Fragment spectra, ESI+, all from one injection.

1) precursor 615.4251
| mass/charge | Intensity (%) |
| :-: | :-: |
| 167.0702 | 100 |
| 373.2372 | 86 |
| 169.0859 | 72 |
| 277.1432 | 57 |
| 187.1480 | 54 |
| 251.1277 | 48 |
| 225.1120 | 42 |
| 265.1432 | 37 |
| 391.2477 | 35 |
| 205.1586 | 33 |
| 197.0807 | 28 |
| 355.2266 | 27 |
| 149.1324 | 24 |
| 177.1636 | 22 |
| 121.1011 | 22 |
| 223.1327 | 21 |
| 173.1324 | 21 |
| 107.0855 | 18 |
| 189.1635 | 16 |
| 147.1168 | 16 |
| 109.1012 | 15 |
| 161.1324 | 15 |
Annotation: Ion formula probably C37H59O7+. It comes off at 7.6 min.
Annotated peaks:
  107.0855 C8H11+
  109.1012 C8H13+
  121.1011 C9H13+
  147.1168 C11H15+
  149.1324 C11H17+
  161.1324 C12H17+
  167.0702 C9H11O3+
  169.0859 C9H13O3+
  173.1324 C13H17+
  177.1636 C13H21+
  187.1480 C14H19+
  189.1635 C14H21+
  197.0807 C10H13O4+
  205.1586 C14H21O+
  223.1327 C13H19O3+
  225.1120 C12H17O4+
  251.1277 C14H19O4+
  265.1432 C15H21O4+
  277.1432 C16H21O4+
  355.2266 C23H31O3+
  373.2372 C23H33O4+
  391.2477 C23H35O5+

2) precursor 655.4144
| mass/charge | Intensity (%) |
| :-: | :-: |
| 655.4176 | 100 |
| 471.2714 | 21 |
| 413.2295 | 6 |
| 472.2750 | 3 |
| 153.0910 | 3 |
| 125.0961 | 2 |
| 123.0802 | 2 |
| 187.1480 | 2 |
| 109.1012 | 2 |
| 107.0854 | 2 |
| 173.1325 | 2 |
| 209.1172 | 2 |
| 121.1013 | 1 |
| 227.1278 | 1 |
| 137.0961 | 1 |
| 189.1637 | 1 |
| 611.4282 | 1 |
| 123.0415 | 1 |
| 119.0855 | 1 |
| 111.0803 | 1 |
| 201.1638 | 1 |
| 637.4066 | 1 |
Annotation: Ion formula probably C37H60NaO8+. Another ion of the same compound would help confirm this. It comes off at 7.6 min.
Annotated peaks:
  107.0854 C8H11+
  109.1012 C8H13+
  111.0803 C7H11O+
  119.0855 C9H11+
  121.1013 C9H13+
  123.0415 C5H8NaO2+
  125.0961 C8H13O+
  137.0961 C9H13O+
  153.0910 C9H13O2+
  173.1325 C13H17+
  187.1480 C14H19+
  189.1637 C14H21+
  201.1638 C15H21+
  209.1172 C12H17O3+
  227.1278 C12H19O4+
  413.2295 C23H34NaO5+
  471.2714 C26H40NaO6+
  611.4282 C36H60NaO6+ (CO2 lost)
  637.4066 C37H58NaO7+ (H2O lost)
  655.4176 precursor

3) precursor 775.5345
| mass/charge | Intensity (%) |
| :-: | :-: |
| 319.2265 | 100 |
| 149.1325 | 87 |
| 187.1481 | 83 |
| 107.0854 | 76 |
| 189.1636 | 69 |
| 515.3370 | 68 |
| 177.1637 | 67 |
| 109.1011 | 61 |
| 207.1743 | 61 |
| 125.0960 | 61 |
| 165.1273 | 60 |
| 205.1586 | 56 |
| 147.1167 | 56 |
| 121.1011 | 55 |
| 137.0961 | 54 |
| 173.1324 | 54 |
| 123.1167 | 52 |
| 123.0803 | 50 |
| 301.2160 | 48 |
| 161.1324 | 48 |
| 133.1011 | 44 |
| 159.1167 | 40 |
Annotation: Likely Oligomycin C, CCC1C=CC=CCC(C)C(O)C(C)C(=O)C(C)C(O)C(C)C(=O)C(C)C(O)C(C)C=CC(=O)OC2C(C)C(CC1)OC1(CCC(C)C(CC(C)O)O1)C2C or a close isomer (C45H74O10, [M+H]+). It comes off at 7.6 min.
Annotated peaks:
  107.0854 C8H11+
  109.1011 C8H13+
  121.1011 C9H13+
  123.1167 C9H15+
  125.0960 C8H13O+
  133.1011 C10H13+
  137.0961 C9H13O+
  147.1167 C11H15+
  149.1325 C11H17+
  159.1167 C12H15+
  161.1324 C12H17+
  165.1273 C11H17O+
  173.1324 C13H17+
  177.1637 C13H21+
  187.1481 C14H19+
  189.1636 C14H21+
  205.1586 C14H21O+
  207.1743 C14H23O+
  301.2160 C20H29O2+
  319.2265 C20H31O3+
  515.3370 C31H47O6+
Structure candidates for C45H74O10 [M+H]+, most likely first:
  Oligomycin C, CCC1C=CC=CCC(C)C(O)C(C)C(=O)C(C)C(O)C(C)C(=O)C(C)C(O)C(C)C=CC(=O)OC2C(C)C(CC1)OC1(CCC(C)C(CC(C)O)O1)C2C, p=0.16
  none of these, p=0.84

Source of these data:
Organism: Streptomyces sp.
Instrument: Q Exactive
Preparation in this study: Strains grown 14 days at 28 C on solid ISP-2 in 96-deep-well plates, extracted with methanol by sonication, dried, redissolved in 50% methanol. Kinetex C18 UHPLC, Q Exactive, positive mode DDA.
Sample metadata: method: C18 reversed phase, positive mode DDA, Q Exactive; material: culture extract; extract: methanol; time: 14 days; medium: ISP-2 agar
Study: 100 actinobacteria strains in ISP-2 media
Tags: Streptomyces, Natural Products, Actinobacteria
